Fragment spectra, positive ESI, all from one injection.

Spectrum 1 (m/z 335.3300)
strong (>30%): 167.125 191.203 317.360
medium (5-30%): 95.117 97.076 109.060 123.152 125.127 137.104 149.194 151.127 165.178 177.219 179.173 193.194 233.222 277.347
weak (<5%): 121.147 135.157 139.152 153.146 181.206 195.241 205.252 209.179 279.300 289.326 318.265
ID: Ion formula C23H43O+; adduct and structure open. A better scan would help confirm this. Much of the strong signal is not assigned to this ion. Observed at 36.1 min.

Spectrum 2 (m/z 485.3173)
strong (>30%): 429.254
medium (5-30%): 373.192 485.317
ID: Ion formula probably C30H46O3P+. Class: Benzene and substituted derivatives. (p = 0.60). Observed at 36.1 min.
Assigned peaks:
373.192 = C22H30O3P+
429.254 = C26H38O3P+ (C4H8 lost)
485.317 = C30H46O3P+ (precursor)

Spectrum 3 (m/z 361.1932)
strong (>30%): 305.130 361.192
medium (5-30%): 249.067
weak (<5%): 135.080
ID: C21H30O3P+; most likely C21H29O3P as [M+H]+. No structure assigned. (p = 0.70). Observed at 36.6 min.
Chance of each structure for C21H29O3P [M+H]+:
20% CC(C)(C)c1ccc(OP(C)(=O)Oc2ccc(C(C)(C)C)cc2)cc1
4% CC(C)(C)c1ccccc1OP(C)(=O)Oc1ccccc1C(C)(C)C (in silico)
76% none of these
Assigned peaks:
249.067 = C13H14O3P+
305.130 = C17H22O3P+ (C4H8 lost)
361.192 = C21H30O3P+ (precursor)

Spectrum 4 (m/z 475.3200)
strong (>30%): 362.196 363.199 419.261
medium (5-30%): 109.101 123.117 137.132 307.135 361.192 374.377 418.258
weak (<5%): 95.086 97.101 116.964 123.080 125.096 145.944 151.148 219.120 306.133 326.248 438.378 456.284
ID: Losses from the precursor: C4H8 to 419.261. Small ions: 137.132 C10H17+, 123.117 C9H15+, 109.101 C8H13+. No formula scored well. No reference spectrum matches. Observed at 36.7 min.

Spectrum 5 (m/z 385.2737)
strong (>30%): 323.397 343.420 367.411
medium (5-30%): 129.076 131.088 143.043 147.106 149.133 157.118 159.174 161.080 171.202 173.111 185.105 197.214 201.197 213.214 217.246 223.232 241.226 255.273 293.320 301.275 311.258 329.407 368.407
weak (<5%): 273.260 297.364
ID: Ion formula probably C25H37O3+. A better scan would help confirm this. Observed at 35.9 min.

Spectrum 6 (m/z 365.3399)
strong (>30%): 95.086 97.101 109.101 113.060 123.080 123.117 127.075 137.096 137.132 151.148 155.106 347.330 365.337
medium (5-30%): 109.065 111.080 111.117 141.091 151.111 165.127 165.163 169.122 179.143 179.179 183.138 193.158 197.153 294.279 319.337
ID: Losses from the precursor: H2O to 347.330, CH2O2 to 319.337. Candidate ion formulas, none certain: C24H45O2+, score 0.88. Under C24H45O2+: assigned ions: 347.330 C24H43O+, 319.337 C23H43+, 197.153 C12H21O2+, 193.158 C13H21O+, 183.138 C11H19O2+, 179.179 C13H23+, 179.143 C12H19O+, 169.122 C10H17O2+, 165.163 C12H21+, 165.127 C11H17O+, 155.106 C9H15O2+, 151.148 C11H19+, 151.111 C10H15O+, 141.091 C8H13O2+, 137.132 C10H17+, 137.096 C9H13O+, 127.075 C7H11O2+, 123.117 C9H15+, 123.080 C8H11O+, 113.060 C6H9O2+, 111.117 C8H15+, 111.080 C7H11O+, 109.101 C8H13+, 109.065 C7H9O+, 97.101 C7H13+, 95.086 C7H11+. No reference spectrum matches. Observed at 35.5 min.

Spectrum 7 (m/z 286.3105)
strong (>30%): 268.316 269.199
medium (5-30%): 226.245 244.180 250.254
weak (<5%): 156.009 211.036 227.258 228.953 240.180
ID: Ion formula probably C18H40NO+. A better scan would help confirm this. Observed at 35.8 min.

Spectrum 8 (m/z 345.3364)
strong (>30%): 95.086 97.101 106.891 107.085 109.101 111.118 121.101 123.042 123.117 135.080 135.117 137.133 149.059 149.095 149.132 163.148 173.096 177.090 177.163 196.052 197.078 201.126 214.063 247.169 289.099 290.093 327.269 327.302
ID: Small ions: 137.133 C10H17+, 135.117 C10H15+, 123.117 C9H15+, 121.101 C9H13+, 111.118 C8H15+, 97.101 C7H13+, 95.086 C7H11+. No formula scored well. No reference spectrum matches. Observed at 36.3 min.

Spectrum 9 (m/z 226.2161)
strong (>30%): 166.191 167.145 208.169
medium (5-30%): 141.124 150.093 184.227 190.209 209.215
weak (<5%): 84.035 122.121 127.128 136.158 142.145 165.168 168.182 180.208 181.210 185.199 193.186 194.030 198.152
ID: Ion formula probably C14H28NO+. Much of the strong signal is not assigned to this ion. Observed at 36.2 min.

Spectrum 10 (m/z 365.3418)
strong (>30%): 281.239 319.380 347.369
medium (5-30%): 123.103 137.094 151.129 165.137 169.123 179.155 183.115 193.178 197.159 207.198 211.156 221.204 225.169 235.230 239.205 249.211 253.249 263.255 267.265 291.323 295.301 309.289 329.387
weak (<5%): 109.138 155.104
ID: Ion formula C24H45O2+; adduct and structure open. A better scan would help confirm this. Much of the strong signal is not assigned to this ion. Observed at 36.7 min.

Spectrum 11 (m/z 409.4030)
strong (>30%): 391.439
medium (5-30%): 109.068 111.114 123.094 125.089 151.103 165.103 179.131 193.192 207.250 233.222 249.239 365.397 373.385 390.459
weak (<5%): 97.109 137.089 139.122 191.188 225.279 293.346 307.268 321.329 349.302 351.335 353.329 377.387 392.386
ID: Ion formula C27H53O2+; adduct and structure open. A better scan would help confirm this. Much of the strong signal is not assigned to this ion. Observed at 36.4 min.

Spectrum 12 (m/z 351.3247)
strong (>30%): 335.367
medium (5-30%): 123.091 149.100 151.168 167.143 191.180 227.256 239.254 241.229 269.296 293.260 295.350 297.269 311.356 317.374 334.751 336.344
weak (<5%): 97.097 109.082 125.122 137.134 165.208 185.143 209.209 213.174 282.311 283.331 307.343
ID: Ion formula C23H43O2+; adduct and structure open. A better scan would help confirm this. Much of the strong signal is not assigned to this ion. Observed at 35.9 min.

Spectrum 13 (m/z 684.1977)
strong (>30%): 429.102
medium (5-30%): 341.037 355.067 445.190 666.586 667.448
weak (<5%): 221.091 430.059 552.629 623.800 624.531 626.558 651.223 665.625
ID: Reads as siloxane background ion. A better scan would help confirm this. (p = 0.93). Observed at 35.5 min.

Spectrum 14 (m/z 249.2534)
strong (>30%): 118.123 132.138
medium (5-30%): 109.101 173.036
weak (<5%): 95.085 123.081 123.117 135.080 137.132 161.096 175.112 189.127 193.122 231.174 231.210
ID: Small ions: 132.138 C7H18NO+, 118.123 C6H16NO+. No formula scored well. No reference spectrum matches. Observed at 36.3 min.

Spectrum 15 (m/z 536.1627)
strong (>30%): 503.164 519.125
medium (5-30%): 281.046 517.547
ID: Reads as siloxane background ion. A better scan would help confirm this. (p = 0.93). Observed at 35.3 min.

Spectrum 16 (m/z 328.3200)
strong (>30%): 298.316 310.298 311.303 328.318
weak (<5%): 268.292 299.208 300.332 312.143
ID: Ion formula probably C20H42NO2+. Much of the strong signal is not assigned to this ion. Observed at 35.3 min.

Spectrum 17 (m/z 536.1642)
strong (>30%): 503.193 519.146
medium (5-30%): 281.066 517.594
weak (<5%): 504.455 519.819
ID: Reads as siloxane background ion. A better scan would help confirm this. (p = 0.93). Observed at 36.4 min.

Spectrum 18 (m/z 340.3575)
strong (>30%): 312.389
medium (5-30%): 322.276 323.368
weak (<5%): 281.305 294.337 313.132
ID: Ion formula C22H46NO+; adduct and structure open. A better scan would help confirm this. Much of the strong signal is not assigned to this ion. Observed at 35.9 min.

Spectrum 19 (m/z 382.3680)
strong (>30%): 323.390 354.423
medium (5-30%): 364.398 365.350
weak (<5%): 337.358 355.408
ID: Ion formula probably C24H48NO2+. A better scan would help confirm this. Much of the strong signal is not assigned to this ion. Observed at 37.0 min.

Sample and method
Organism or sample type: Homo sapiens
Mass spectrometer: LTQ Orbitrap Velos
Method: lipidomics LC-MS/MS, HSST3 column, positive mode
Time: 24 h
Material: primary lung fibroblasts
Treatment: mock infection (control)
Title: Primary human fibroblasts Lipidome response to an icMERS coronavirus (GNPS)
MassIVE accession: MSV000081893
